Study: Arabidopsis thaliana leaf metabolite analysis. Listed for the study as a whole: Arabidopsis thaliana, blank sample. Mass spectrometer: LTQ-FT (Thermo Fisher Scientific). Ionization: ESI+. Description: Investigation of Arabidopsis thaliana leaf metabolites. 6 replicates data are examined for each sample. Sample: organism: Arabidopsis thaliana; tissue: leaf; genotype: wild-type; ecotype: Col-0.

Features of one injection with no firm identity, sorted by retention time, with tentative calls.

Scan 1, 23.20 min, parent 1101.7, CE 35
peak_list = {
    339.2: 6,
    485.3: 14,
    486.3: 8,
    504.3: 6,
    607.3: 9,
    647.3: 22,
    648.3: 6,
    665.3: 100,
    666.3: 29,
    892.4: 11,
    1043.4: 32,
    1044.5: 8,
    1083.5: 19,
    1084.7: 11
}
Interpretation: Tentatively Aureobasidin A, CCC(C)C1NC(=O)C2CCCN2C(=O)C(Cc2ccccc2)N(C)C(=O)C(Cc2ccccc2)NC(=O)C(C(C)C)N(C)C(=O)C(C(C)CC)OC(=O)C(C(C)(C)O)N(C)C(=O)C(CC(C)C)NC(=O)C(C(C)C)N(C)C1=O or a related isomer (C60H92N8O11, [M+H]+). This scan alone may not settle the call. Estimated probability 0.52.
Ranked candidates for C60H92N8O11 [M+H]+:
- Aureobasidin A, CCC(C)C1NC(=O)C2CCCN2C(=O)C(Cc2ccccc2)N(C)C(=O)C(Cc2ccccc2)NC(=O)C(C(C)C)N(C)C(=O)C(C(C)CC)OC(=O)C(C(C)(C)O)N(C)C(=O)C(CC(C)C)NC(=O)C(C(C)C)N(C)C1=O: 0.52
- not listed: 0.48

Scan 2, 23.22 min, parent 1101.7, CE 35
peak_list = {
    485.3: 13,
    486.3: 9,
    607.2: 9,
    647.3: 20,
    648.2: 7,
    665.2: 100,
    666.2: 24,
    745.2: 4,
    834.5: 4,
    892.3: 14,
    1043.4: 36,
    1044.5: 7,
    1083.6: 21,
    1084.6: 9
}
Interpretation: Tentatively Aureobasidin A, CCC(C)C1NC(=O)C2CCCN2C(=O)C(Cc2ccccc2)N(C)C(=O)C(Cc2ccccc2)NC(=O)C(C(C)C)N(C)C(=O)C(C(C)CC)OC(=O)C(C(C)(C)O)N(C)C(=O)C(CC(C)C)NC(=O)C(C(C)C)N(C)C1=O or a related isomer (C60H92N8O11, [M+H]+). This scan alone may not settle the call. Estimated probability 0.52.
Ranked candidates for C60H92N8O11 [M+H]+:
- Aureobasidin A, CCC(C)C1NC(=O)C2CCCN2C(=O)C(Cc2ccccc2)N(C)C(=O)C(Cc2ccccc2)NC(=O)C(C(C)C)N(C)C(=O)C(C(C)CC)OC(=O)C(C(C)(C)O)N(C)C(=O)C(CC(C)C)NC(=O)C(C(C)C)N(C)C1=O: 0.52
- CCC(C)C1OC(=O)C(C(C)(C)O)N(C)C(=O)C(CC(C)C)NC(=O)C(C(C)C)N(C)C(=O)C(CC(C)C)NC(=O)C2CCCN2C(=O)C(Cc2ccccc2)N(C)C(=O)C(Cc2ccccc2)NC(=O)C(C(C)C)N(C)C1=O: 0.04
- not listed: 0.44

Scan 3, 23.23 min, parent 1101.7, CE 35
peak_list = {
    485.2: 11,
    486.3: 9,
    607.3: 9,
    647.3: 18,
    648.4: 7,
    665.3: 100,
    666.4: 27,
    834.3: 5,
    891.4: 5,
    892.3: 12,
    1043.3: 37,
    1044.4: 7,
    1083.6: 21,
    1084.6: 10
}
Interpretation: Tentatively Aureobasidin A, CCC(C)C1NC(=O)C2CCCN2C(=O)C(Cc2ccccc2)N(C)C(=O)C(Cc2ccccc2)NC(=O)C(C(C)C)N(C)C(=O)C(C(C)CC)OC(=O)C(C(C)(C)O)N(C)C(=O)C(CC(C)C)NC(=O)C(C(C)C)N(C)C1=O or a related isomer (C60H92N8O11, [M+H]+). This scan alone may not settle the call. Estimated probability 0.52.
Ranked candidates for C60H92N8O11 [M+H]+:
- Aureobasidin A, CCC(C)C1NC(=O)C2CCCN2C(=O)C(Cc2ccccc2)N(C)C(=O)C(Cc2ccccc2)NC(=O)C(C(C)C)N(C)C(=O)C(C(C)CC)OC(=O)C(C(C)(C)O)N(C)C(=O)C(CC(C)C)NC(=O)C(C(C)C)N(C)C1=O: 0.52
- CCC(C)C1OC(=O)C(C(C)(C)O)N(C)C(=O)C(CC(C)C)NC(=O)C(C(C)C)N(C)C(=O)C(CC(C)C)NC(=O)C2CCCN2C(=O)C(Cc2ccccc2)N(C)C(=O)C(Cc2ccccc2)NC(=O)C(C(C)C)N(C)C1=O: 0.04
- not listed: 0.44

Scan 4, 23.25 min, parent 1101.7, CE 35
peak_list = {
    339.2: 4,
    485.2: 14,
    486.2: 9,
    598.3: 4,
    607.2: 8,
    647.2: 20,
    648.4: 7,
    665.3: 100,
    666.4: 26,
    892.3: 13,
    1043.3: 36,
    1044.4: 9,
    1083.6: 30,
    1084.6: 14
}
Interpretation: Tentatively Aureobasidin A, CCC(C)C1NC(=O)C2CCCN2C(=O)C(Cc2ccccc2)N(C)C(=O)C(Cc2ccccc2)NC(=O)C(C(C)C)N(C)C(=O)C(C(C)CC)OC(=O)C(C(C)(C)O)N(C)C(=O)C(CC(C)C)NC(=O)C(C(C)C)N(C)C1=O or a related isomer (C60H92N8O11, [M+H]+). This scan alone may not settle the call. Estimated probability 0.52.
Ranked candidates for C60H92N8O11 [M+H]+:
- Aureobasidin A, CCC(C)C1NC(=O)C2CCCN2C(=O)C(Cc2ccccc2)N(C)C(=O)C(Cc2ccccc2)NC(=O)C(C(C)C)N(C)C(=O)C(C(C)CC)OC(=O)C(C(C)(C)O)N(C)C(=O)C(CC(C)C)NC(=O)C(C(C)C)N(C)C1=O: 0.52
- CCC(C)C1OC(=O)C(C(C)(C)O)N(C)C(=O)C(CC(C)C)NC(=O)C(C(C)C)N(C)C(=O)C(CC(C)C)NC(=O)C2CCCN2C(=O)C(Cc2ccccc2)N(C)C(=O)C(Cc2ccccc2)NC(=O)C(C(C)C)N(C)C1=O: 0.04
- not listed: 0.44

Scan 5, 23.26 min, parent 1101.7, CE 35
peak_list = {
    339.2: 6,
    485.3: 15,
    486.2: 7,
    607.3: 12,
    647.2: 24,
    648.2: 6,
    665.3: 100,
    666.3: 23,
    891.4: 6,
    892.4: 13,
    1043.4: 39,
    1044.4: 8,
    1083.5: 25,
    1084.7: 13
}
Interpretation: Tentatively Aureobasidin A, CCC(C)C1NC(=O)C2CCCN2C(=O)C(Cc2ccccc2)N(C)C(=O)C(Cc2ccccc2)NC(=O)C(C(C)C)N(C)C(=O)C(C(C)CC)OC(=O)C(C(C)(C)O)N(C)C(=O)C(CC(C)C)NC(=O)C(C(C)C)N(C)C1=O or a related isomer (C60H92N8O11, [M+H]+). This scan alone may not settle the call. Estimated probability 0.52.
Ranked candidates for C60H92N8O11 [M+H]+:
- Aureobasidin A, CCC(C)C1NC(=O)C2CCCN2C(=O)C(Cc2ccccc2)N(C)C(=O)C(Cc2ccccc2)NC(=O)C(C(C)C)N(C)C(=O)C(C(C)CC)OC(=O)C(C(C)(C)O)N(C)C(=O)C(CC(C)C)NC(=O)C(C(C)C)N(C)C1=O: 0.52
- not listed: 0.48

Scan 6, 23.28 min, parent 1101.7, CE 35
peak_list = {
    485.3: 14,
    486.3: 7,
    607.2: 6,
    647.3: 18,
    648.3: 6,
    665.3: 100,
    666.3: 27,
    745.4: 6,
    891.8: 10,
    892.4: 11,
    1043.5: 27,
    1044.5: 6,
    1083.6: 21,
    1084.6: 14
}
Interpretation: Tentatively Aureobasidin A, CCC(C)C1NC(=O)C2CCCN2C(=O)C(Cc2ccccc2)N(C)C(=O)C(Cc2ccccc2)NC(=O)C(C(C)C)N(C)C(=O)C(C(C)CC)OC(=O)C(C(C)(C)O)N(C)C(=O)C(CC(C)C)NC(=O)C(C(C)C)N(C)C1=O or a related isomer (C60H92N8O11, [M+H]+). Estimated probability 0.57.
Ranked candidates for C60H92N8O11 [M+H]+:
- Aureobasidin A, CCC(C)C1NC(=O)C2CCCN2C(=O)C(Cc2ccccc2)N(C)C(=O)C(Cc2ccccc2)NC(=O)C(C(C)C)N(C)C(=O)C(C(C)CC)OC(=O)C(C(C)(C)O)N(C)C(=O)C(CC(C)C)NC(=O)C(C(C)C)N(C)C1=O: 0.57
- not listed: 0.43

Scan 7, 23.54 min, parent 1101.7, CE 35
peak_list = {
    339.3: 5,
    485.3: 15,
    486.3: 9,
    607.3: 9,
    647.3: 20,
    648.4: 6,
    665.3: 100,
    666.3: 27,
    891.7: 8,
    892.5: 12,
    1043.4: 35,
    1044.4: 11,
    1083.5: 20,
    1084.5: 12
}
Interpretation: Tentatively Aureobasidin A, CCC(C)C1NC(=O)C2CCCN2C(=O)C(Cc2ccccc2)N(C)C(=O)C(Cc2ccccc2)NC(=O)C(C(C)C)N(C)C(=O)C(C(C)CC)OC(=O)C(C(C)(C)O)N(C)C(=O)C(CC(C)C)NC(=O)C(C(C)C)N(C)C1=O or a related isomer (C60H92N8O11, [M+H]+). This scan alone may not settle the call. Estimated probability 0.52.
Ranked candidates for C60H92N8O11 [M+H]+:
- Aureobasidin A, CCC(C)C1NC(=O)C2CCCN2C(=O)C(Cc2ccccc2)N(C)C(=O)C(Cc2ccccc2)NC(=O)C(C(C)C)N(C)C(=O)C(C(C)CC)OC(=O)C(C(C)(C)O)N(C)C(=O)C(CC(C)C)NC(=O)C(C(C)C)N(C)C1=O: 0.52
- CCC(C)C1OC(=O)C(C(C)(C)O)N(C)C(=O)C(CC(C)C)NC(=O)C(C(C)C)N(C)C(=O)C(CC(C)C)NC(=O)C2CCCN2C(=O)C(Cc2ccccc2)N(C)C(=O)C(Cc2ccccc2)NC(=O)C(C(C)C)N(C)C1=O: 0.07
- CCC(C)C1NC(=O)C2CCCN2C(=O)C(Cc2ccccc2)N(C)C(=O)C(Cc2ccccc2)NC(=O)C(C(C)C)N(C)C(=O)C(C(C)CC)OC(=O)C(C(O)CC)N(C)C(=O)C(CC(C)C)NC(=O)C(C(C)C)N(C)C1=O: 0.04
- CCC(C)C1NC(=O)C2CCCN2C(=O)C(Cc2ccccc2)N(C)C(=O)C(Cc2ccccc2)NC(=O)C(C(C)C)N(C)C(=O)C(C(C)CC)OC(=O)C(C(C)CO)N(C)C(=O)C(CC(C)C)NC(=O)C(C(C)C)N(C)C1=O: 0.03
- not listed: 0.34

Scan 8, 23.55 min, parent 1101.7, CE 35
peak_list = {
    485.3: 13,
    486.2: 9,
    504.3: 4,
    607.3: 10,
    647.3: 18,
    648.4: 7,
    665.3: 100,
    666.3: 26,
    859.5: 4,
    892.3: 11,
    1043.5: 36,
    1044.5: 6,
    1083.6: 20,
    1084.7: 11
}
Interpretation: Tentatively Aureobasidin A, CCC(C)C1NC(=O)C2CCCN2C(=O)C(Cc2ccccc2)N(C)C(=O)C(Cc2ccccc2)NC(=O)C(C(C)C)N(C)C(=O)C(C(C)CC)OC(=O)C(C(C)(C)O)N(C)C(=O)C(CC(C)C)NC(=O)C(C(C)C)N(C)C1=O or a related isomer (C60H92N8O11, [M+H]+). This scan alone may not settle the call. Estimated probability 0.52.
Ranked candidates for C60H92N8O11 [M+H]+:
- Aureobasidin A, CCC(C)C1NC(=O)C2CCCN2C(=O)C(Cc2ccccc2)N(C)C(=O)C(Cc2ccccc2)NC(=O)C(C(C)C)N(C)C(=O)C(C(C)CC)OC(=O)C(C(C)(C)O)N(C)C(=O)C(CC(C)C)NC(=O)C(C(C)C)N(C)C1=O: 0.52
- CCC(C)C1OC(=O)C(C(C)(C)O)N(C)C(=O)C(CC(C)C)NC(=O)C(C(C)C)N(C)C(=O)C(CC(C)C)NC(=O)C2CCCN2C(=O)C(Cc2ccccc2)N(C)C(=O)C(Cc2ccccc2)NC(=O)C(C(C)C)N(C)C1=O: 0.07
- CCC(C)C1NC(=O)C2CCCN2C(=O)C(Cc2ccccc2)N(C)C(=O)C(Cc2ccccc2)NC(=O)C(C(C)C)N(C)C(=O)C(C(C)CC)OC(=O)C(C(O)CC)N(C)C(=O)C(CC(C)C)NC(=O)C(C(C)C)N(C)C1=O: 0.04
- CCC(C)C1NC(=O)C2CCCN2C(=O)C(Cc2ccccc2)N(C)C(=O)C(Cc2ccccc2)NC(=O)C(C(C)C)N(C)C(=O)C(C(C)CC)OC(=O)C(C(C)CO)N(C)C(=O)C(CC(C)C)NC(=O)C(C(C)C)N(C)C1=O: 0.03
- not listed: 0.34

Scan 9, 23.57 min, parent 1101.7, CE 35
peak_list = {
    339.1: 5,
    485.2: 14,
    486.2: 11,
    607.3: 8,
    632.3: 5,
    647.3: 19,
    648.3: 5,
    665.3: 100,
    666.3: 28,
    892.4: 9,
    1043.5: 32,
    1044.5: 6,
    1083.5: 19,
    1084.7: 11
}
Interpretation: Tentatively Aureobasidin A, CCC(C)C1NC(=O)C2CCCN2C(=O)C(Cc2ccccc2)N(C)C(=O)C(Cc2ccccc2)NC(=O)C(C(C)C)N(C)C(=O)C(C(C)CC)OC(=O)C(C(C)(C)O)N(C)C(=O)C(CC(C)C)NC(=O)C(C(C)C)N(C)C1=O or a related isomer (C60H92N8O11, [M+H]+). This scan alone may not settle the call. Estimated probability 0.52.
Ranked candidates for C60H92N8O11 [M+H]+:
- Aureobasidin A, CCC(C)C1NC(=O)C2CCCN2C(=O)C(Cc2ccccc2)N(C)C(=O)C(Cc2ccccc2)NC(=O)C(C(C)C)N(C)C(=O)C(C(C)CC)OC(=O)C(C(C)(C)O)N(C)C(=O)C(CC(C)C)NC(=O)C(C(C)C)N(C)C1=O: 0.52
- CCC(C)C1OC(=O)C(C(C)(C)O)N(C)C(=O)C(CC(C)C)NC(=O)C(C(C)C)N(C)C(=O)C(CC(C)C)NC(=O)C2CCCN2C(=O)C(Cc2ccccc2)N(C)C(=O)C(Cc2ccccc2)NC(=O)C(C(C)C)N(C)C1=O: 0.07
- CCC(C)C1NC(=O)C2CCCN2C(=O)C(Cc2ccccc2)N(C)C(=O)C(Cc2ccccc2)NC(=O)C(C(C)C)N(C)C(=O)C(C(C)CC)OC(=O)C(C(O)CC)N(C)C(=O)C(CC(C)C)NC(=O)C(C(C)C)N(C)C1=O: 0.04
- CCC(C)C1NC(=O)C2CCCN2C(=O)C(Cc2ccccc2)N(C)C(=O)C(Cc2ccccc2)NC(=O)C(C(C)C)N(C)C(=O)C(C(C)CC)OC(=O)C(C(C)CO)N(C)C(=O)C(CC(C)C)NC(=O)C(C(C)C)N(C)C1=O: 0.03
- not listed: 0.34

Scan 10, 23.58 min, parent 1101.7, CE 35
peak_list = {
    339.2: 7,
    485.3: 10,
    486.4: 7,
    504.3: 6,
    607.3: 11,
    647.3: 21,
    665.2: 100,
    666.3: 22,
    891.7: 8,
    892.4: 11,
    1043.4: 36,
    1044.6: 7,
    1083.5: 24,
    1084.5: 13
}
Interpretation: Tentatively Aureobasidin A, CCC(C)C1NC(=O)C2CCCN2C(=O)C(Cc2ccccc2)N(C)C(=O)C(Cc2ccccc2)NC(=O)C(C(C)C)N(C)C(=O)C(C(C)CC)OC(=O)C(C(C)(C)O)N(C)C(=O)C(CC(C)C)NC(=O)C(C(C)C)N(C)C1=O or a related isomer (C60H92N8O11, [M+H]+). This scan alone may not settle the call. Estimated probability 0.52.
Ranked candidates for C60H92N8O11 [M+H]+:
- Aureobasidin A, CCC(C)C1NC(=O)C2CCCN2C(=O)C(Cc2ccccc2)N(C)C(=O)C(Cc2ccccc2)NC(=O)C(C(C)C)N(C)C(=O)C(C(C)CC)OC(=O)C(C(C)(C)O)N(C)C(=O)C(CC(C)C)NC(=O)C(C(C)C)N(C)C1=O: 0.52
- CCC(C)C1OC(=O)C(C(C)(C)O)N(C)C(=O)C(CC(C)C)NC(=O)C(C(C)C)N(C)C(=O)C(CC(C)C)NC(=O)C2CCCN2C(=O)C(Cc2ccccc2)N(C)C(=O)C(Cc2ccccc2)NC(=O)C(C(C)C)N(C)C1=O: 0.07
- CCC(C)C1NC(=O)C2CCCN2C(=O)C(Cc2ccccc2)N(C)C(=O)C(Cc2ccccc2)NC(=O)C(C(C)C)N(C)C(=O)C(C(C)CC)OC(=O)C(C(O)CC)N(C)C(=O)C(CC(C)C)NC(=O)C(C(C)C)N(C)C1=O: 0.04
- CCC(C)C1NC(=O)C2CCCN2C(=O)C(Cc2ccccc2)N(C)C(=O)C(Cc2ccccc2)NC(=O)C(C(C)C)N(C)C(=O)C(C(C)CC)OC(=O)C(C(C)CO)N(C)C(=O)C(CC(C)C)NC(=O)C(C(C)C)N(C)C1=O: 0.03
- not listed: 0.34

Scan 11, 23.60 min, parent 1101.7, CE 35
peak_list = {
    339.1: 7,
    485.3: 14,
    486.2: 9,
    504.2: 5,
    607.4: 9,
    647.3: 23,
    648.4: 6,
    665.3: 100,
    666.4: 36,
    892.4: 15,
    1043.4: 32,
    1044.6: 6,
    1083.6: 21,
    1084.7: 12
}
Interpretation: Tentatively Aureobasidin A, CCC(C)C1NC(=O)C2CCCN2C(=O)C(Cc2ccccc2)N(C)C(=O)C(Cc2ccccc2)NC(=O)C(C(C)C)N(C)C(=O)C(C(C)CC)OC(=O)C(C(C)(C)O)N(C)C(=O)C(CC(C)C)NC(=O)C(C(C)C)N(C)C1=O or a related isomer (C60H92N8O11, [M+H]+). This scan alone may not settle the call. Estimated probability 0.52.
Ranked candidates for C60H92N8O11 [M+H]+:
- Aureobasidin A, CCC(C)C1NC(=O)C2CCCN2C(=O)C(Cc2ccccc2)N(C)C(=O)C(Cc2ccccc2)NC(=O)C(C(C)C)N(C)C(=O)C(C(C)CC)OC(=O)C(C(C)(C)O)N(C)C(=O)C(CC(C)C)NC(=O)C(C(C)C)N(C)C1=O: 0.52
- CCC(C)C1OC(=O)C(C(C)(C)O)N(C)C(=O)C(CC(C)C)NC(=O)C(C(C)C)N(C)C(=O)C(CC(C)C)NC(=O)C2CCCN2C(=O)C(Cc2ccccc2)N(C)C(=O)C(Cc2ccccc2)NC(=O)C(C(C)C)N(C)C1=O: 0.07
- CCC(C)C1NC(=O)C2CCCN2C(=O)C(Cc2ccccc2)N(C)C(=O)C(Cc2ccccc2)NC(=O)C(C(C)C)N(C)C(=O)C(C(C)CC)OC(=O)C(C(O)CC)N(C)C(=O)C(CC(C)C)NC(=O)C(C(C)C)N(C)C1=O: 0.04
- CCC(C)C1NC(=O)C2CCCN2C(=O)C(Cc2ccccc2)N(C)C(=O)C(Cc2ccccc2)NC(=O)C(C(C)C)N(C)C(=O)C(C(C)CC)OC(=O)C(C(C)CO)N(C)C(=O)C(CC(C)C)NC(=O)C(C(C)C)N(C)C1=O: 0.03
- not listed: 0.34

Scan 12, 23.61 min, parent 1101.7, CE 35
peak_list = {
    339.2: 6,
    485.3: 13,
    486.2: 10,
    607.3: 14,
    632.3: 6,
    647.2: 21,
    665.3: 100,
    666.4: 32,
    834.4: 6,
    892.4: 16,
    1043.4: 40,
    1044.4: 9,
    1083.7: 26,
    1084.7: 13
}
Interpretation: Tentatively Aureobasidin A, CCC(C)C1NC(=O)C2CCCN2C(=O)C(Cc2ccccc2)N(C)C(=O)C(Cc2ccccc2)NC(=O)C(C(C)C)N(C)C(=O)C(C(C)CC)OC(=O)C(C(C)(C)O)N(C)C(=O)C(CC(C)C)NC(=O)C(C(C)C)N(C)C1=O or a related isomer (C60H92N8O11, [M+H]+). This scan alone may not settle the call. Estimated probability 0.52.
Ranked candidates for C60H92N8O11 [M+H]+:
- Aureobasidin A, CCC(C)C1NC(=O)C2CCCN2C(=O)C(Cc2ccccc2)N(C)C(=O)C(Cc2ccccc2)NC(=O)C(C(C)C)N(C)C(=O)C(C(C)CC)OC(=O)C(C(C)(C)O)N(C)C(=O)C(CC(C)C)NC(=O)C(C(C)C)N(C)C1=O: 0.52
- CCC(C)C1OC(=O)C(C(C)(C)O)N(C)C(=O)C(CC(C)C)NC(=O)C(C(C)C)N(C)C(=O)C(CC(C)C)NC(=O)C2CCCN2C(=O)C(Cc2ccccc2)N(C)C(=O)C(Cc2ccccc2)NC(=O)C(C(C)C)N(C)C1=O: 0.07
- CCC(C)C1NC(=O)C2CCCN2C(=O)C(Cc2ccccc2)N(C)C(=O)C(Cc2ccccc2)NC(=O)C(C(C)C)N(C)C(=O)C(C(C)CC)OC(=O)C(C(O)CC)N(C)C(=O)C(CC(C)C)NC(=O)C(C(C)C)N(C)C1=O: 0.04
- CCC(C)C1NC(=O)C2CCCN2C(=O)C(Cc2ccccc2)N(C)C(=O)C(Cc2ccccc2)NC(=O)C(C(C)C)N(C)C(=O)C(C(C)CC)OC(=O)C(C(C)CO)N(C)C(=O)C(CC(C)C)NC(=O)C(C(C)C)N(C)C1=O: 0.03
- not listed: 0.34

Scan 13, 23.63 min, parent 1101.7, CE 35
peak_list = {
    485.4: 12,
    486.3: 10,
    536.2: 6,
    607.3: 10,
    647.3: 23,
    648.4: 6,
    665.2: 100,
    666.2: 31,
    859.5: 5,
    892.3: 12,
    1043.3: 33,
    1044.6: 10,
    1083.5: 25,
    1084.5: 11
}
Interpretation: Tentatively Aureobasidin A, CCC(C)C1NC(=O)C2CCCN2C(=O)C(Cc2ccccc2)N(C)C(=O)C(Cc2ccccc2)NC(=O)C(C(C)C)N(C)C(=O)C(C(C)CC)OC(=O)C(C(C)(C)O)N(C)C(=O)C(CC(C)C)NC(=O)C(C(C)C)N(C)C1=O or a related isomer (C60H92N8O11, [M+H]+). This scan alone may not settle the call. Estimated probability 0.52.
Ranked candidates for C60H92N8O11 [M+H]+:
- Aureobasidin A, CCC(C)C1NC(=O)C2CCCN2C(=O)C(Cc2ccccc2)N(C)C(=O)C(Cc2ccccc2)NC(=O)C(C(C)C)N(C)C(=O)C(C(C)CC)OC(=O)C(C(C)(C)O)N(C)C(=O)C(CC(C)C)NC(=O)C(C(C)C)N(C)C1=O: 0.52
- CCC(C)C1OC(=O)C(C(C)(C)O)N(C)C(=O)C(CC(C)C)NC(=O)C(C(C)C)N(C)C(=O)C(CC(C)C)NC(=O)C2CCCN2C(=O)C(Cc2ccccc2)N(C)C(=O)C(Cc2ccccc2)NC(=O)C(C(C)C)N(C)C1=O: 0.07
- CCC(C)C1NC(=O)C2CCCN2C(=O)C(Cc2ccccc2)N(C)C(=O)C(Cc2ccccc2)NC(=O)C(C(C)C)N(C)C(=O)C(C(C)CC)OC(=O)C(C(O)CC)N(C)C(=O)C(CC(C)C)NC(=O)C(C(C)C)N(C)C1=O: 0.04
- CCC(C)C1NC(=O)C2CCCN2C(=O)C(Cc2ccccc2)N(C)C(=O)C(Cc2ccccc2)NC(=O)C(C(C)C)N(C)C(=O)C(C(C)CC)OC(=O)C(C(C)CO)N(C)C(=O)C(CC(C)C)NC(=O)C(C(C)C)N(C)C1=O: 0.03
- not listed: 0.34

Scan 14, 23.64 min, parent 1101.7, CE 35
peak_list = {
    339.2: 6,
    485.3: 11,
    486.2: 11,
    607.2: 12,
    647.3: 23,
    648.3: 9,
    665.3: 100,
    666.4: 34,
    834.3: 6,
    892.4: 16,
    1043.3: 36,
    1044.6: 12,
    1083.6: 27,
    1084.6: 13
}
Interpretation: Tentatively Aureobasidin A, CCC(C)C1NC(=O)C2CCCN2C(=O)C(Cc2ccccc2)N(C)C(=O)C(Cc2ccccc2)NC(=O)C(C(C)C)N(C)C(=O)C(C(C)CC)OC(=O)C(C(C)(C)O)N(C)C(=O)C(CC(C)C)NC(=O)C(C(C)C)N(C)C1=O or a related isomer (C60H92N8O11, [M+H]+). This scan alone may not settle the call. Estimated probability 0.52.
Ranked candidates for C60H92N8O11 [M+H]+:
- Aureobasidin A, CCC(C)C1NC(=O)C2CCCN2C(=O)C(Cc2ccccc2)N(C)C(=O)C(Cc2ccccc2)NC(=O)C(C(C)C)N(C)C(=O)C(C(C)CC)OC(=O)C(C(C)(C)O)N(C)C(=O)C(CC(C)C)NC(=O)C(C(C)C)N(C)C1=O: 0.52
- CCC(C)C1OC(=O)C(C(C)(C)O)N(C)C(=O)C(CC(C)C)NC(=O)C(C(C)C)N(C)C(=O)C(CC(C)C)NC(=O)C2CCCN2C(=O)C(Cc2ccccc2)N(C)C(=O)C(Cc2ccccc2)NC(=O)C(C(C)C)N(C)C1=O: 0.07
- CCC(C)C1NC(=O)C2CCCN2C(=O)C(Cc2ccccc2)N(C)C(=O)C(Cc2ccccc2)NC(=O)C(C(C)C)N(C)C(=O)C(C(C)CC)OC(=O)C(C(O)CC)N(C)C(=O)C(CC(C)C)NC(=O)C(C(C)C)N(C)C1=O: 0.04
- CCC(C)C1NC(=O)C2CCCN2C(=O)C(Cc2ccccc2)N(C)C(=O)C(Cc2ccccc2)NC(=O)C(C(C)C)N(C)C(=O)C(C(C)CC)OC(=O)C(C(C)CO)N(C)C(=O)C(CC(C)C)NC(=O)C(C(C)C)N(C)C1=O: 0.03
- not listed: 0.34

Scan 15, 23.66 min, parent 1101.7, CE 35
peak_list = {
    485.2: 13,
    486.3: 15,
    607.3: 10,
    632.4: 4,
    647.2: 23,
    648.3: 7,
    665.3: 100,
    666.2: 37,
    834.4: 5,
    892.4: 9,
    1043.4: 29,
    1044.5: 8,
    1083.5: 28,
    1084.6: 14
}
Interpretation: Tentatively Aureobasidin A, CCC(C)C1NC(=O)C2CCCN2C(=O)C(Cc2ccccc2)N(C)C(=O)C(Cc2ccccc2)NC(=O)C(C(C)C)N(C)C(=O)C(C(C)CC)OC(=O)C(C(C)(C)O)N(C)C(=O)C(CC(C)C)NC(=O)C(C(C)C)N(C)C1=O or a related isomer (C60H92N8O11, [M+H]+). This scan alone may not settle the call. Estimated probability 0.52.
Ranked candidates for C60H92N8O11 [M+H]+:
- Aureobasidin A, CCC(C)C1NC(=O)C2CCCN2C(=O)C(Cc2ccccc2)N(C)C(=O)C(Cc2ccccc2)NC(=O)C(C(C)C)N(C)C(=O)C(C(C)CC)OC(=O)C(C(C)(C)O)N(C)C(=O)C(CC(C)C)NC(=O)C(C(C)C)N(C)C1=O: 0.52
- CCC(C)C1OC(=O)C(C(C)(C)O)N(C)C(=O)C(CC(C)C)NC(=O)C(C(C)C)N(C)C(=O)C(CC(C)C)NC(=O)C2CCCN2C(=O)C(Cc2ccccc2)N(C)C(=O)C(Cc2ccccc2)NC(=O)C(C(C)C)N(C)C1=O: 0.07
- CCC(C)C1NC(=O)C2CCCN2C(=O)C(Cc2ccccc2)N(C)C(=O)C(Cc2ccccc2)NC(=O)C(C(C)C)N(C)C(=O)C(C(C)CC)OC(=O)C(C(O)CC)N(C)C(=O)C(CC(C)C)NC(=O)C(C(C)C)N(C)C1=O: 0.04
- CCC(C)C1NC(=O)C2CCCN2C(=O)C(Cc2ccccc2)N(C)C(=O)C(Cc2ccccc2)NC(=O)C(C(C)C)N(C)C(=O)C(C(C)CC)OC(=O)C(C(C)CO)N(C)C(=O)C(CC(C)C)NC(=O)C(C(C)C)N(C)C1=O: 0.03
- not listed: 0.34

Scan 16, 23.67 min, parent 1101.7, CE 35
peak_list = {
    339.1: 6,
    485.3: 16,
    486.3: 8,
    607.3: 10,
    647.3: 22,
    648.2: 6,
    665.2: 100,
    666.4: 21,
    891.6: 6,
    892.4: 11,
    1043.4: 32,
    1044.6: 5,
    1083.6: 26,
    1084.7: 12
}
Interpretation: Tentatively Aureobasidin A, CCC(C)C1NC(=O)C2CCCN2C(=O)C(Cc2ccccc2)N(C)C(=O)C(Cc2ccccc2)NC(=O)C(C(C)C)N(C)C(=O)C(C(C)CC)OC(=O)C(C(C)(C)O)N(C)C(=O)C(CC(C)C)NC(=O)C(C(C)C)N(C)C1=O or a related isomer (C60H92N8O11, [M+H]+). This scan alone may not settle the call. Estimated probability 0.52.
Ranked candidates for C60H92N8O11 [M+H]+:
- Aureobasidin A, CCC(C)C1NC(=O)C2CCCN2C(=O)C(Cc2ccccc2)N(C)C(=O)C(Cc2ccccc2)NC(=O)C(C(C)C)N(C)C(=O)C(C(C)CC)OC(=O)C(C(C)(C)O)N(C)C(=O)C(CC(C)C)NC(=O)C(C(C)C)N(C)C1=O: 0.52
- CCC(C)C1OC(=O)C(C(C)(C)O)N(C)C(=O)C(CC(C)C)NC(=O)C(C(C)C)N(C)C(=O)C(CC(C)C)NC(=O)C2CCCN2C(=O)C(Cc2ccccc2)N(C)C(=O)C(Cc2ccccc2)NC(=O)C(C(C)C)N(C)C1=O: 0.07
- CCC(C)C1NC(=O)C2CCCN2C(=O)C(Cc2ccccc2)N(C)C(=O)C(Cc2ccccc2)NC(=O)C(C(C)C)N(C)C(=O)C(C(C)CC)OC(=O)C(C(O)CC)N(C)C(=O)C(CC(C)C)NC(=O)C(C(C)C)N(C)C1=O: 0.04
- CCC(C)C1NC(=O)C2CCCN2C(=O)C(Cc2ccccc2)N(C)C(=O)C(Cc2ccccc2)NC(=O)C(C(C)C)N(C)C(=O)C(C(C)CC)OC(=O)C(C(C)CO)N(C)C(=O)C(CC(C)C)NC(=O)C(C(C)C)N(C)C1=O: 0.03
- not listed: 0.34

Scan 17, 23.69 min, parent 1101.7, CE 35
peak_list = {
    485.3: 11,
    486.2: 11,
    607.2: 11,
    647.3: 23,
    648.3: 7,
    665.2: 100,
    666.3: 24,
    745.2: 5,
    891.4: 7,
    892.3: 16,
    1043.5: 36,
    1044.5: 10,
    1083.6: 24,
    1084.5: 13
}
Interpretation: Tentatively Aureobasidin A, CCC(C)C1NC(=O)C2CCCN2C(=O)C(Cc2ccccc2)N(C)C(=O)C(Cc2ccccc2)NC(=O)C(C(C)C)N(C)C(=O)C(C(C)CC)OC(=O)C(C(C)(C)O)N(C)C(=O)C(CC(C)C)NC(=O)C(C(C)C)N(C)C1=O or a related isomer (C60H92N8O11, [M+H]+). This scan alone may not settle the call. Estimated probability 0.52.
Ranked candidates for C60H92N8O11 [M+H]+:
- Aureobasidin A, CCC(C)C1NC(=O)C2CCCN2C(=O)C(Cc2ccccc2)N(C)C(=O)C(Cc2ccccc2)NC(=O)C(C(C)C)N(C)C(=O)C(C(C)CC)OC(=O)C(C(C)(C)O)N(C)C(=O)C(CC(C)C)NC(=O)C(C(C)C)N(C)C1=O: 0.52
- CCC(C)C1OC(=O)C(C(C)(C)O)N(C)C(=O)C(CC(C)C)NC(=O)C(C(C)C)N(C)C(=O)C(CC(C)C)NC(=O)C2CCCN2C(=O)C(Cc2ccccc2)N(C)C(=O)C(Cc2ccccc2)NC(=O)C(C(C)C)N(C)C1=O: 0.07
- CCC(C)C1NC(=O)C2CCCN2C(=O)C(Cc2ccccc2)N(C)C(=O)C(Cc2ccccc2)NC(=O)C(C(C)C)N(C)C(=O)C(C(C)CC)OC(=O)C(C(O)CC)N(C)C(=O)C(CC(C)C)NC(=O)C(C(C)C)N(C)C1=O: 0.04
- CCC(C)C1NC(=O)C2CCCN2C(=O)C(Cc2ccccc2)N(C)C(=O)C(Cc2ccccc2)NC(=O)C(C(C)C)N(C)C(=O)C(C(C)CC)OC(=O)C(C(C)CO)N(C)C(=O)C(CC(C)C)NC(=O)C(C(C)C)N(C)C1=O: 0.03
- not listed: 0.34

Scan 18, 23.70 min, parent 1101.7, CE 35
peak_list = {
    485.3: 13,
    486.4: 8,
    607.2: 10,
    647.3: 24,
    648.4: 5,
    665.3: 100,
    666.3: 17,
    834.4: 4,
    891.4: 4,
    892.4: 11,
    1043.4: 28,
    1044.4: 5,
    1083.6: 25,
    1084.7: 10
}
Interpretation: Tentatively Aureobasidin A, CCC(C)C1NC(=O)C2CCCN2C(=O)C(Cc2ccccc2)N(C)C(=O)C(Cc2ccccc2)NC(=O)C(C(C)C)N(C)C(=O)C(C(C)CC)OC(=O)C(C(C)(C)O)N(C)C(=O)C(CC(C)C)NC(=O)C(C(C)C)N(C)C1=O or a related isomer (C60H92N8O11, [M+H]+). This scan alone may not settle the call. Estimated probability 0.52.
Ranked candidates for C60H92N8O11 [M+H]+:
- Aureobasidin A, CCC(C)C1NC(=O)C2CCCN2C(=O)C(Cc2ccccc2)N(C)C(=O)C(Cc2ccccc2)NC(=O)C(C(C)C)N(C)C(=O)C(C(C)CC)OC(=O)C(C(C)(C)O)N(C)C(=O)C(CC(C)C)NC(=O)C(C(C)C)N(C)C1=O: 0.52
- CCC(C)C1OC(=O)C(C(C)(C)O)N(C)C(=O)C(CC(C)C)NC(=O)C(C(C)C)N(C)C(=O)C(CC(C)C)NC(=O)C2CCCN2C(=O)C(Cc2ccccc2)N(C)C(=O)C(Cc2ccccc2)NC(=O)C(C(C)C)N(C)C1=O: 0.05
- not listed: 0.43

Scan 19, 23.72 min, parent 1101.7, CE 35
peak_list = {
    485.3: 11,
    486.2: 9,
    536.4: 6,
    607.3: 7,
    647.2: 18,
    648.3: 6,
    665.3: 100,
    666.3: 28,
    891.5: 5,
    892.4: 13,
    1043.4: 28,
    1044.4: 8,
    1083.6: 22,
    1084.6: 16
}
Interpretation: Tentatively Aureobasidin A, CCC(C)C1NC(=O)C2CCCN2C(=O)C(Cc2ccccc2)N(C)C(=O)C(Cc2ccccc2)NC(=O)C(C(C)C)N(C)C(=O)C(C(C)CC)OC(=O)C(C(C)(C)O)N(C)C(=O)C(CC(C)C)NC(=O)C(C(C)C)N(C)C1=O or a related isomer (C60H92N8O11, [M+H]+). This scan alone may not settle the call. Estimated probability 0.52.
Ranked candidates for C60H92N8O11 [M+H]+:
- Aureobasidin A, CCC(C)C1NC(=O)C2CCCN2C(=O)C(Cc2ccccc2)N(C)C(=O)C(Cc2ccccc2)NC(=O)C(C(C)C)N(C)C(=O)C(C(C)CC)OC(=O)C(C(C)(C)O)N(C)C(=O)C(CC(C)C)NC(=O)C(C(C)C)N(C)C1=O: 0.52
- CCC(C)C1OC(=O)C(C(C)(C)O)N(C)C(=O)C(CC(C)C)NC(=O)C(C(C)C)N(C)C(=O)C(CC(C)C)NC(=O)C2CCCN2C(=O)C(Cc2ccccc2)N(C)C(=O)C(Cc2ccccc2)NC(=O)C(C(C)C)N(C)C1=O: 0.05
- not listed: 0.43

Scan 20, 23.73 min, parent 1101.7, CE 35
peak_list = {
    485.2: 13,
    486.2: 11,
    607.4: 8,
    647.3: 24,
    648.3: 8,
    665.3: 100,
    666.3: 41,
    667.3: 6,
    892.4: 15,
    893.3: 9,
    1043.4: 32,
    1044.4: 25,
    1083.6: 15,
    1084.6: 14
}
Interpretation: Tentatively Aureobasidin A, CCC(C)C1NC(=O)C2CCCN2C(=O)C(Cc2ccccc2)N(C)C(=O)C(Cc2ccccc2)NC(=O)C(C(C)C)N(C)C(=O)C(C(C)CC)OC(=O)C(C(C)(C)O)N(C)C(=O)C(CC(C)C)NC(=O)C(C(C)C)N(C)C1=O or a related isomer (C60H92N8O11, [M+H]+). Estimated probability 0.52.
Ranked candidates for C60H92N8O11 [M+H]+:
- Aureobasidin A, CCC(C)C1NC(=O)C2CCCN2C(=O)C(Cc2ccccc2)N(C)C(=O)C(Cc2ccccc2)NC(=O)C(C(C)C)N(C)C(=O)C(C(C)CC)OC(=O)C(C(C)(C)O)N(C)C(=O)C(CC(C)C)NC(=O)C(C(C)C)N(C)C1=O: 0.32
- not listed: 0.68

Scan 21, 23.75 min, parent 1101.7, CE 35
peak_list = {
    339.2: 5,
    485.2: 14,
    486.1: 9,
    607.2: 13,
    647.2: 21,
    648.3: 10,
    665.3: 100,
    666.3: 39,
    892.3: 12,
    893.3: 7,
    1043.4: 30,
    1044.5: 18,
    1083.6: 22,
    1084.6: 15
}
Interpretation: Tentatively Aureobasidin A, CCC(C)C1NC(=O)C2CCCN2C(=O)C(Cc2ccccc2)N(C)C(=O)C(Cc2ccccc2)NC(=O)C(C(C)C)N(C)C(=O)C(C(C)CC)OC(=O)C(C(C)(C)O)N(C)C(=O)C(CC(C)C)NC(=O)C(C(C)C)N(C)C1=O or a related isomer (C60H92N8O11, [M+H]+). This scan alone may not settle the call. Estimated probability 0.52.
Ranked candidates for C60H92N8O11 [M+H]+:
- Aureobasidin A, CCC(C)C1NC(=O)C2CCCN2C(=O)C(Cc2ccccc2)N(C)C(=O)C(Cc2ccccc2)NC(=O)C(C(C)C)N(C)C(=O)C(C(C)CC)OC(=O)C(C(C)(C)O)N(C)C(=O)C(CC(C)C)NC(=O)C(C(C)C)N(C)C1=O: 0.52
- CCC(C)C1OC(=O)C(C(C)(C)O)N(C)C(=O)C(CC(C)C)NC(=O)C(C(C)C)N(C)C(=O)C(CC(C)C)NC(=O)C2CCCN2C(=O)C(Cc2ccccc2)N(C)C(=O)C(Cc2ccccc2)NC(=O)C(C(C)C)N(C)C1=O: 0.07
- CCC(C)C1NC(=O)C2CCCN2C(=O)C(Cc2ccccc2)N(C)C(=O)C(Cc2ccccc2)NC(=O)C(C(C)C)N(C)C(=O)C(C(C)CC)OC(=O)C(C(O)CC)N(C)C(=O)C(CC(C)C)NC(=O)C(C(C)C)N(C)C1=O: 0.04
- CCC(C)C1NC(=O)C2CCCN2C(=O)C(Cc2ccccc2)N(C)C(=O)C(Cc2ccccc2)NC(=O)C(C(C)C)N(C)C(=O)C(C(C)CC)OC(=O)C(C(C)CO)N(C)C(=O)C(CC(C)C)NC(=O)C(C(C)C)N(C)C1=O: 0.03
- not listed: 0.34

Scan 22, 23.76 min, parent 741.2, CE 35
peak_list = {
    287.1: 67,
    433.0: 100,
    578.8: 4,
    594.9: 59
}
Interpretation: Tentative composition C33H41O19+. Estimated probability 0.66.

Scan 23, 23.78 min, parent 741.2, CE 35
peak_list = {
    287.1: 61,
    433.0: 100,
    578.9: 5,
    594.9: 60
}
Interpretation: Tentative composition C33H41O19+.

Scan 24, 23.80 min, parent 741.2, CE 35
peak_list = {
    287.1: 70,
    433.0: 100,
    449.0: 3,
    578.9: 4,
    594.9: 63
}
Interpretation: Tentative composition C33H41O19+. This scan alone may not settle the call. Estimated probability 0.72.

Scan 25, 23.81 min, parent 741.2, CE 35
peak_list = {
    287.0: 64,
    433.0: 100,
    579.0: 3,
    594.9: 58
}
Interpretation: Tentative composition C33H41O19+. This scan alone may not settle the call.

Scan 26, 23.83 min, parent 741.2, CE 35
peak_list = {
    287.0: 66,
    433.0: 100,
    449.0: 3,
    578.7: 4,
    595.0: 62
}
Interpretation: Tentative composition C33H41O19+. This scan alone may not settle the call. Estimated probability 0.72.

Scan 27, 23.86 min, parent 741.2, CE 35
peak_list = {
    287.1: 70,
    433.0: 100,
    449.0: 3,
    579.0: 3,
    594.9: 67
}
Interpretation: Tentative composition C33H41O19+. This scan alone may not settle the call. Estimated probability 0.72.

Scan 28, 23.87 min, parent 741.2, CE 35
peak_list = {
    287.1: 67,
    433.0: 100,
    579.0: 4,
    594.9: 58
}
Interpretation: Tentative composition C33H41O19+. Estimated probability 0.74.

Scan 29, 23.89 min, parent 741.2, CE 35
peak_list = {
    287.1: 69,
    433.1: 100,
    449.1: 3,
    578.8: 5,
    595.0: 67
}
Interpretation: Tentative composition C33H41O19+. This scan alone may not settle the call. Estimated probability 0.72.
